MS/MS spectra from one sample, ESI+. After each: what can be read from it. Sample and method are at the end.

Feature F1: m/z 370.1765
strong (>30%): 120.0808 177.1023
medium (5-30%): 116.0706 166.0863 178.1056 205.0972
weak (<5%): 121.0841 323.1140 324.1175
Tentatively Gly-Phe-Phe, NCC(=O)NC(Cc1ccccc1)C(=O)NC(Cc1ccccc1)C(=O)O or a related isomer (C20H23N3O4, [M+H]+). Likely class: Carboxylic acids and derivatives. RT 3.2 min.
Structure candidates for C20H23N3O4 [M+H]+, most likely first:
  63% Gly-Phe-Phe, NCC(=O)NC(Cc1ccccc1)C(=O)NC(Cc1ccccc1)C(=O)O
  5% Phe-Gly-Phe, NC(Cc1ccccc1)C(=O)NCC(=O)NC(Cc1ccccc1)C(=O)O
  32% not listed
Peak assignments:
  205.0972: C11H13N2O2+
  177.1023: C10H13N2O+
  166.0863: C9H12NO2+
  120.0808: C8H10N+
  116.0706: C5H10NO2+

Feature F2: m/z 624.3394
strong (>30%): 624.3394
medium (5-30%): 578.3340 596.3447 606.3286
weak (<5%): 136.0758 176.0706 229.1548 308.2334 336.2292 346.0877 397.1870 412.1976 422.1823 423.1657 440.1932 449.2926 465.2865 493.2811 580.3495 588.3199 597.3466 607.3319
Best ion formula, uncertain: C33H46N5O7+. RT 3.2 min.
Peak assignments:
  624.3394: C33H46N5O7+ precursor
  606.3286: C33H44N5O6+ loss of H2O
  596.3447: C32H46N5O6+ loss of CO
  588.3199: C33H42N5O5+ loss of 2 H2O
  580.3495: C32H46N5O5+ loss of CO2
  578.3340: C32H44N5O5+ loss of CH2O2
  493.2811: C28H37N4O4+
  440.1932: C22H26N5O5+
  423.1657: C22H23N4O5+
  422.1823: C22H24N5O4+
  412.1976: C21H26N5O4+
  397.1870: C21H25N4O4+
  336.2292: C18H30N3O3+
  308.2334: C17H30N3O2+
  229.1548: C11H21N2O3+
  176.0706: C10H10NO2+
  136.0758: C8H10NO+

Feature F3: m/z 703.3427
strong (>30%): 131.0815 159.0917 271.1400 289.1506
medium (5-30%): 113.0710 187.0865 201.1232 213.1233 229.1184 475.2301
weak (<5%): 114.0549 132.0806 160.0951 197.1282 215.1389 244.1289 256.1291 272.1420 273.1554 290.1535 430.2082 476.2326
Best ion formula, uncertain: C33H43N12O6+. RT 3.2 min.
Peak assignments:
  273.1554: C11H21N4O4+
  213.1233: C10H17N2O3+
  201.1232: C9H17N2O3+
  187.0865: C11H11N2O+
  159.0917: C10H11N2+
  131.0815: C5H11N2O2+
  114.0549: C5H8NO2+
  113.0710: C5H9N2O+

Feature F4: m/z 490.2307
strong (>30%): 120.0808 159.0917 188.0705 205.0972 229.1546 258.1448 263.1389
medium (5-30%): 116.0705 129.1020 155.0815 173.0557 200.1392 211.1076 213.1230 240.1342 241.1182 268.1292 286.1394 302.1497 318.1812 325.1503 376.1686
Best ion formula, uncertain: C23H32N5O7+. RT 3.3 min.
Peak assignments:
  325.1503: C14H21N4O5+
  318.1812: C17H24N3O3+
  302.1497: C16H20N3O3+
  286.1394: C12H20N3O5+
  268.1292: C12H18N3O4+
  263.1389: C14H19N2O3+
  258.1448: C11H20N3O4+
  241.1182: C11H17N2O4+
  240.1342: C11H18N3O3+
  229.1546: C11H21N2O3+
  213.1230: C10H17N2O3+
  211.1076: C10H15N2O3+
  205.0972: C11H13N2O2+
  200.1392: C9H18N3O2+
  188.0705: C11H10NO2+
  173.0557: C6H9N2O4+
  159.0917: C10H11N2+
  155.0815: C7H11N2O2+
  129.1020: C6H13N2O+
  120.0808: C8H10N+
  116.0705: C5H10NO2+

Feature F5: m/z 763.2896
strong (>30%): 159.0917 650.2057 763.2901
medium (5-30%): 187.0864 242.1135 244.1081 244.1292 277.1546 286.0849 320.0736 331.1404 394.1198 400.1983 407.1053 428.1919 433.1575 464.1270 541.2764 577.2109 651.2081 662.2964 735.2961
Mass differences fit CO to 735.2961. Fragments with one fitting formula: 159.0917 C10H11N2+. RT 3.3 min.

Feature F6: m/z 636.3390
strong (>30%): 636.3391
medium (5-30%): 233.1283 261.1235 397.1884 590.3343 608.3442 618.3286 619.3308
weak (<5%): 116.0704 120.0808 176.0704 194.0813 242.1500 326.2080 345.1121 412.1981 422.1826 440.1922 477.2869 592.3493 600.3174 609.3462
Best ion formula, uncertain: C34H46N5O7+. RT 3.4 min.
Peak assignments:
  636.3391: C34H46N5O7+ precursor
  618.3286: C34H44N5O6+ loss of H2O
  608.3442: C33H46N5O6+ loss of CO
  600.3174: C34H42N5O5+ loss of 2 H2O
  592.3493: C33H46N5O5+ loss of CO2
  590.3343: C33H44N5O5+ loss of CH2O2
  440.1922: C22H26N5O5+
  422.1826: C22H24N5O4+
  412.1981: C21H26N5O4+
  326.2080: C16H28N3O4+
  261.1235: C14H17N2O3+
  242.1500: C11H20N3O3+
  233.1283: C13H17N2O2+
  194.0813: C10H12NO3+
  176.0704: C10H10NO2+
  120.0808: C8H10N+
  116.0704: C5H10NO2+

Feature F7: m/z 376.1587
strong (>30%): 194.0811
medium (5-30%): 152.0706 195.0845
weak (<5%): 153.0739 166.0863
[M+H]+ of C20H25NO4S; best candidate, uncertain: CCOC(=O)C1=C(C)NC(C)=C(C(=O)OCCSc2ccccc2)C1C. RT 3.4 min.
Structure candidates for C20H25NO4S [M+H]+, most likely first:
  60% CCOC(=O)C1=C(C)NC(C)=C(C(=O)OCCSc2ccccc2)C1C
  40% not listed
Peak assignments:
  194.0811: C10H12NO3+
  152.0706: C8H10NO2+

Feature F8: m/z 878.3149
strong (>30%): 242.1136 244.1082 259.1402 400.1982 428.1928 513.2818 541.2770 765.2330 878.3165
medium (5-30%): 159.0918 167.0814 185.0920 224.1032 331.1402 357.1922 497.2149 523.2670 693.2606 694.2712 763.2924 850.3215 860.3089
Mass differences fit CO to 850.3215. Fragments with one fitting formula: 159.0918 C10H11N2+. RT 3.5 min.

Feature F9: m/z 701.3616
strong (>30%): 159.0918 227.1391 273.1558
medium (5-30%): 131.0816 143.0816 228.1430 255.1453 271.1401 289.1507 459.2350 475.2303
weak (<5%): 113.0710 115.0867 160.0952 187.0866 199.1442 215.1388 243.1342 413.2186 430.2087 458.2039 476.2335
Best ion formula, uncertain: C33H49N8O9+. RT 3.5 min.
Peak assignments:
  227.1391: C11H19N2O3+
  199.1442: C10H19N2O2+
  159.0918: C10H11N2+
  143.0816: C6H11N2O2+
  131.0816: C5H11N2O2+
  115.0867: C5H11N2O+
  113.0710: C5H9N2O+

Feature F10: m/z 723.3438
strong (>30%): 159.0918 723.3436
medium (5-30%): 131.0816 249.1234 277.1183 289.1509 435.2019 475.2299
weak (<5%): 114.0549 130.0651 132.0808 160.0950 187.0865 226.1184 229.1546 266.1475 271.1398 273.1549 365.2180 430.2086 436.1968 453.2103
Likely formula C35H46N8O9 ([M+H]+, ion C35H47N8O9+). RT 3.5 min.
Peak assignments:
  723.3436: C35H47N8O9+ precursor
  475.2299: C22H31N6O6+
  249.1234: C13H17N2O3+
  187.0865: C11H11N2O+
  159.0918: C10H11N2+
  131.0816: C5H11N2O2+

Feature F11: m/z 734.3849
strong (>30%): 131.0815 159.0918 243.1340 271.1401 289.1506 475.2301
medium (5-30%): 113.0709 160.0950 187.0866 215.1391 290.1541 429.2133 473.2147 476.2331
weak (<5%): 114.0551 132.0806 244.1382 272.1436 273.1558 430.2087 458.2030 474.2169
Fragments with one fitting formula: 159.0918 C10H11N2+, 131.0815 C5H11N2O2+, 113.0709 C5H9N2O+. RT 3.5 min.

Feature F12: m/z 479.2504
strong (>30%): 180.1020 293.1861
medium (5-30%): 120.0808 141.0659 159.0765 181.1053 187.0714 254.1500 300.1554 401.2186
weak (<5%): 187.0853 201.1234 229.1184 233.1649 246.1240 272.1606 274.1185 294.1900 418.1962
Best ion formula, uncertain: C23H35N4O7+. RT 3.6 min.
Structure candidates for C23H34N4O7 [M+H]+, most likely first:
  9% CCC(C)C(NC(=O)CNC(=O)CCC(N)C(=O)O)C(=O)NC(Cc1ccccc1)C(=O)OC (in silico)
  6% COC(=O)C(Cc1ccccc1)NC(=O)C(CCCCCC(=O)NO)NC(=O)C(C)NC(C)=O
  85% not listed
Peak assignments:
  401.2186: C21H29N4O4+ loss of C2H6O3
  300.1554: C13H22N3O5+
  293.1861: C16H25N2O3+
  254.1500: C12H20N3O3+
  201.1234: C9H17N2O3+
  187.0714: C7H11N2O4+
  180.1020: C10H14NO2+
  159.0765: C6H11N2O3+
  141.0659: C6H9N2O2+
  120.0808: C8H10N+

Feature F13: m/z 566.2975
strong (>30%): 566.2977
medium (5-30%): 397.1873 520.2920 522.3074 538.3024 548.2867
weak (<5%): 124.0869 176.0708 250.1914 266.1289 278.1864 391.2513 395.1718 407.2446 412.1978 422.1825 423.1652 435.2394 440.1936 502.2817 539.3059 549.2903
Best ion formula, uncertain: C30H40N5O6+. RT 3.6 min.
Peak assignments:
  566.2977: C30H40N5O6+ precursor
  548.2867: C30H38N5O5+ loss of H2O
  538.3024: C29H40N5O5+ loss of CO
  522.3074: C29H40N5O4+ loss of CO2
  520.2920: C29H38N5O4+ loss of CH2O2
  502.2817: C29H36N5O3+ loss of CH2O2 + H2O
  440.1936: C22H26N5O5+
  435.2394: C25H31N4O3+
  423.1652: C22H23N4O5+
  422.1825: C22H24N5O4+
  412.1978: C21H26N5O4+
  397.1873: C21H25N4O4+
  395.1718: C21H23N4O4+
  278.1864: C15H24N3O2+
  266.1289: C16H16N3O+
  250.1914: C14H24N3O+
  176.0708: C10H10NO2+
  124.0869: C6H10N3+

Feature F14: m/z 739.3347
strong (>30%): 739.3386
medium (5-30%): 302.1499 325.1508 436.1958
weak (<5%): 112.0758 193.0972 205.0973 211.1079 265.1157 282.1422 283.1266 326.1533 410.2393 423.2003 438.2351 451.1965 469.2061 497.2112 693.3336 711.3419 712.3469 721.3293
Best ion formula, uncertain: C33H48N8NaO10+. Another ion of the same compound would help confirm this. RT 3.6 min.
Peak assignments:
  739.3386: C33H48N8NaO10+ precursor
  721.3293: C33H46N8NaO9+ loss of H2O
  711.3419: C32H48N8NaO9+ loss of CO
  693.3336: C32H46N8NaO8+ loss of CH2O2
  211.1079: C10H15N2O3+
  205.0973: C11H13N2O2+
  193.0972: C10H13N2O2+
  112.0758: C6H10NO+

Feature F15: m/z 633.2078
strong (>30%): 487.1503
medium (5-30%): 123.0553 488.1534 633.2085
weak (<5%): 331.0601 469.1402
Mass differences fit C6H10O4 to 487.1503. Tentative formulas, best first: C33H33N2O11+ (score 0.11, explains 100%). RT 3.6 min.

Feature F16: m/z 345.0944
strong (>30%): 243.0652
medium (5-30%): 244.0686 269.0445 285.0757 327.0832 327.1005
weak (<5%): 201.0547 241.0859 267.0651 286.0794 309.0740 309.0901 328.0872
Best ion formula, uncertain: C16H18NaO7+. RT 3.6 min.
Peak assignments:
  327.0832: C16H16NaO6+ loss of H2O
  285.0757: C16H13O5+ loss of H5NaO2
  243.0652: C14H11O4+

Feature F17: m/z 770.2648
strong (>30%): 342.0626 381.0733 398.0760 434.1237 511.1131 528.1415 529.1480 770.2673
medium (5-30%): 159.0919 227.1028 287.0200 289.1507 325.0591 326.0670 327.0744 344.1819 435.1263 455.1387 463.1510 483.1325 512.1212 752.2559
Mass differences fit H2O to 752.2559. Fragments with one fitting formula: 159.0919 C10H11N2+. RT 3.7 min.

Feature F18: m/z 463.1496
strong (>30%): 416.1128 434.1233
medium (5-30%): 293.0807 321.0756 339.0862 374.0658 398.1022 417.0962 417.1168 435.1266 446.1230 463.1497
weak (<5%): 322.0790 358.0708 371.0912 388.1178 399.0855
Probably not a sample metabolite as such: iron adduct ion, FeC18H33NO9+. RT 3.7 min.

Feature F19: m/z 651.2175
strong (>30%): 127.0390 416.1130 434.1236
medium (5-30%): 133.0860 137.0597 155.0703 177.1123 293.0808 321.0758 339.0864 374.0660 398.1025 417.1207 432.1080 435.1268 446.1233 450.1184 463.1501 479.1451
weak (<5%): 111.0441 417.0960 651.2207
Fragments with one fitting formula: 133.0860 C6H13O3+, 127.0390 C6H7O3+. RT 3.7 min.

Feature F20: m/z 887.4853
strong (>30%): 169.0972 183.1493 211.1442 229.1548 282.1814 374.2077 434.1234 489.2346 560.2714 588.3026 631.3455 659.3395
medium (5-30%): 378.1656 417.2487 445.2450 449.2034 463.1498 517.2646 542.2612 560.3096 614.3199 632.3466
No annotation. RT 3.7 min.

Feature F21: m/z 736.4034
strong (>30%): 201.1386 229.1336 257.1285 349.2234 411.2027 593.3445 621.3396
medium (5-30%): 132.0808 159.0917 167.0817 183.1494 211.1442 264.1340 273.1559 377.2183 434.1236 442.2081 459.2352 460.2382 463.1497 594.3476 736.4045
Likely formula C38H53N7O8 ([M+H]+, ion C38H54N7O8+). RT 3.7 min.
Peak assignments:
  736.4045: C38H54N7O8+ precursor
  463.1497: C25H23N2O7+
  460.2382: C19H34N5O8+
  442.2081: C22H28N5O5+
  434.1236: C24H20NO7+
  273.1559: C11H21N4O4+
  264.1340: C13H18N3O3+
  257.1285: C15H17N2O2+
  229.1336: C14H17N2O+
  211.1442: C11H19N2O2+
  201.1386: C13H17N2+
  183.1494: C10H19N2O+
  167.0817: C8H11N2O2+
  159.0917: C10H11N2+
  132.0808: C9H10N+

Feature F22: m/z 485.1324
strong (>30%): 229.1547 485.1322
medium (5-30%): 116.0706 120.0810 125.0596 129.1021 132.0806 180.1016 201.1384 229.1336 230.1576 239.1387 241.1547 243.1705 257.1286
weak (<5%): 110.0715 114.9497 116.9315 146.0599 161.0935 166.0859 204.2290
Fragments with one fitting formula: 132.0806 C9H10N+, 120.0810 C8H10N+, 116.0706 C5H10NO2+. RT 3.7 min.

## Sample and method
Sample origin: Streptomyces sp.
MS platform: Q Exactive
This injection: extract: methanol; material: culture extract; method: C18 reversed phase, positive mode DDA, Q Exactive; time: 14 days; medium: ISP-2 agar
Project: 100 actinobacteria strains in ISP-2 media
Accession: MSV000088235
